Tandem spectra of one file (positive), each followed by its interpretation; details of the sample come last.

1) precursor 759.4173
119.0862|10 (C9H11+)
121.1025|7
129.0545|13 (C6H9O3+)
133.1010|7 (C10H13+)
135.1176|9 (C10H15+)
137.0600|100 (C8H9O2+)
138.0646|8
139.1125|8 (C9H15O+)
145.1016|7 (C11H13+)
147.0654|12 (C6H11O4+)
147.1176|14 (C11H15+)
149.1340|10
159.1171|15 (C12H15+)
161.1331|13 (C12H17+)
163.1494|8 (C12H19+)
170.1527|8
201.1640|11 (C15H21+)
203.1793|15 (C15H23+)
213.1646|12 (C16H21+)
215.1803|8 (C16H23+)
219.1756|9 (C15H23O+)
239.0905|8
269.2262|39 (C20H29+)
270.2304|10
271.2414|11
287.2362|18
288.2384|7
294.2059|29
Assignment: Likely formula C38H62O15 ([M+H]+, ion C38H63O15+). Confidence 0.76. RT 6.1 min.

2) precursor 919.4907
85.0293|8 (C4H5O2+)
91.0398|9 (C3H7O3+)
97.0289|5 (C5H5O2+)
127.0391|15 (C6H7O3+)
145.0499|66 (C6H9O4+)
146.0532|5
163.0606|100 (C6H11O5+)
164.0638|8
271.2064|11 (C19H27O+)
283.2426|2
289.2166|30 (C19H29O2+)
290.2204|6
301.2538|3
325.1135|15 (C12H21O10+)
326.1176|2
397.3114|6 (C27H41O2+)
415.3219|80 (C27H43O3+)
416.3248|24
417.3294|3
433.3321|98 (C27H45O4+)
434.3356|30
435.3380|5
559.3632|2
595.3852|5 (C33H55O9+)
Assignment: [M+H]+ of C45H74O19; a weak lead is CC1CCC2(OC1)OC1CC3C4CCC5CC(OC6OC(CO)C(OC7OC(CO)C(O)C(O)C7O)C(O)C6OC6OC(CO)C(O)C(O)C6O)C(O)CC5(C)C4CCC3(C)C1C2C or something close to it. Confidence 0.52. RT 6.1 min.
Candidates for C45H74O19 [M+H]+, with the chance of each: CC1=C(CCC(C)COC2OC(CO)C(O)C(O)C2O)OC2CC3C4CCC5CC(OC6OC(CO)C(O)C(O)C6OC6OC(CO)C(O)C(O)C6O)C(O)CC5(C)C4CCC3(C)C12 0.04 | CC1CCC2(OC1)OC1CC3C4CCC5CC(OC6OC(CO)C(O)C(OC7OC(CO)C(O)C(O)C7OC7OC(CO)C(O)C(O)C7O)C6O)C(O)CC5(C)C4CCC3(C)C1C2C 0.04 | CC1CCC2(OC1)OC1CC3C4CCC5CC(OC6OC(CO)C(OC7OC(CO)C(O)C(O)C7O)C(O)C6OC6OC(CO)C(O)C(O)C6O)C(O)CC5(C)C4CCC3(C)C1C2C 0.03 | other 0.89

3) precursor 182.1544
58.0318|5
69.0711|14
79.0556|5
81.0710|12 (C6H9+ (loss of C5H11NO))
82.0698|5
84.0818|10 (C5H10N+ (loss of C6H10O))
91.0553|8 (C7H7+ (loss of C4H13NO))
93.0710|19 (C7H9+ (loss of C4H11NO))
95.0853|7 (C7H11+ (loss of C4H9NO))
96.9863|5
105.0716|20
107.0857|23 (C8H11+ (loss of C3H9NO))
109.1020|40 (C8H13+ (loss of C3H7NO))
114.0919|6 (C6H12NO+ (loss of C5H8))
114.9932|5
122.0371|8
126.0856|6
126.1297|12
133.1019|8 (C10H13+ (loss of CH7NO))
135.1168|15 (C10H15+ (loss of CH5NO))
137.0601|19
138.0903|5
138.1276|100 (C9H16N+ (loss of C2H4O))
139.1312|9
153.1272|8 (C10H17O+ (loss of CH3N))
154.1600|6 (C10H20N+ (loss of CO))
164.1455|8
182.1547|49 (C11H20NO+ precursor)
Assignment: Tentative composition C11H20NO+. The call may need more than this one scan. Confidence 0.82. RT 6.1 min.

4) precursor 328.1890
81.0713|16
91.0550|21 (C7H7+)
93.0703|27 (C7H9+)
95.0859|27 (C7H11+)
97.0658|14 (C6H9O+)
105.0720|20
107.0858|24 (C8H11+)
109.1009|11 (C8H13+)
117.0700|14 (C9H9+)
119.0850|47 (C9H11+)
121.1013|21 (C9H13+)
131.0863|40 (C10H11+ (loss of C8H16NNaO3))
133.1031|27
135.1166|27 (C10H15+ (loss of C8H12NNaO3))
137.0602|100 (C8H9O2+ (loss of C10H18NNaO))
137.0946|13 (C7H14NaO+ (loss of C11H13NO2))
138.0645|25
143.0861|15 (C11H11+ (loss of C7H16NNaO3))
145.1027|20
147.1181|34 (C11H15+ (loss of C7H12NNaO3))
149.0971|11 (C10H13O+ (loss of C8H14NNaO2))
159.1179|20 (C12H15+ (loss of C6H12NNaO3))
173.1290|12
183.1170|12 (C14H15+ (loss of C4H12NNaO3))
226.1140|27
227.1175|12
244.1250|22
328.1909|35 (C18H27NNaO3+ precursor)
Assignment: Tentative composition C18H27NNaO3+. Confidence 0.55. RT 6.2 min.

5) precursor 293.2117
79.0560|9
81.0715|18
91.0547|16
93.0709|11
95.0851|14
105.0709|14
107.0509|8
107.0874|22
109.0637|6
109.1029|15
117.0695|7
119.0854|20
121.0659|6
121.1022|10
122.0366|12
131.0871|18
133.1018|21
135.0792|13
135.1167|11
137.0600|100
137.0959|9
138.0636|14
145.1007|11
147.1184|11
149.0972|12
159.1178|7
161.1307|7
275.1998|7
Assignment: Tentative formulas, best first: C18H29O3+, score 0.89. Under C18H29O3+: peaks explained: 159.1178 C12H15+, 149.0972 C10H13O+, 145.1007 C11H13+, 137.0959 C9H13O+, 137.0600 C8H9O2+, 135.1167 C10H15+, 133.1018 C10H13+, 121.1022 C9H13+, 121.0659 C8H9O+, 119.0854 C9H11+, 117.0695 C9H9+, 105.0709 C8H9+, 95.0851 C7H11+, 93.0709 C7H9+, 91.0547 C7H7+. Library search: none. RT 6.2 min.

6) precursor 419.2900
109.1006|2
117.0332|5 (C8H5O+)
121.1036|3
145.0288|45 (C9H5O2+)
146.0337|5
147.0400|2
147.1143|4
149.0583|4
161.1300|4
177.0550|100 (C10H9O3+)
178.0584|13
226.2173|13 (C14H28NO+ (loss of C10H11NO3))
243.2423|10
Assignment: Likely formula C24H38N2O4 ([M+H]+, ion C24H39N2O4+). Confidence 0.83. RT 6.3 min.

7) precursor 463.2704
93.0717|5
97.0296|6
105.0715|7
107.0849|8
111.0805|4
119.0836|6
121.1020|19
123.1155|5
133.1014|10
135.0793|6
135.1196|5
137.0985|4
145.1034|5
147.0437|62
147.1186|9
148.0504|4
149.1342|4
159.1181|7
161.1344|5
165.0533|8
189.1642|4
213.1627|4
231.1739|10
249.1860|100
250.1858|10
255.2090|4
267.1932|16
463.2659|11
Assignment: Small ions: 133.1014 C10H13+, 121.1020 C9H13+. Formula: undetermined. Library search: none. RT 6.4 min.

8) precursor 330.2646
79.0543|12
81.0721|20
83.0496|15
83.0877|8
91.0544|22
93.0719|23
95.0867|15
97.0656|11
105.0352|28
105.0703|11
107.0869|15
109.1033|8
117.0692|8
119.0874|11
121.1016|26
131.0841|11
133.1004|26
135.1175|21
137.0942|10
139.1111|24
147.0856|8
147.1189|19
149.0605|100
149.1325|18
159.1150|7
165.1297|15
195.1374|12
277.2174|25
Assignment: Small ions: 121.1016 C9H13+, 105.0703 C8H9+, 97.0656 C6H9O+, 91.0544 C7H7+, 83.0496 C5H7O+, 79.0543 C6H7+. Tentative formulas, best first: C18H36NO4+, score 0.45. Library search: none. RT 6.4 min.

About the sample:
Source given for the study: food metagenome
Acquired on: maXis
Preparation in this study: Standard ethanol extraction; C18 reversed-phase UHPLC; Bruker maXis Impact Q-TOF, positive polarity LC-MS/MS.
Study design: Global FoodOmics survey of metabolites in many fruits and vegetables, extracted with ethanol. Each run is a different food item, with no experimental treatment groups, plus blanks and a standard mix.
Extract: ethanol
Material: grape
Method: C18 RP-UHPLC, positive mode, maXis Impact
Title: GFOP - Food - Plate12 fruit vegetable
Tags: Global FoodOmics, food, fruit, vegetable, GFOP, metabolome
Accession: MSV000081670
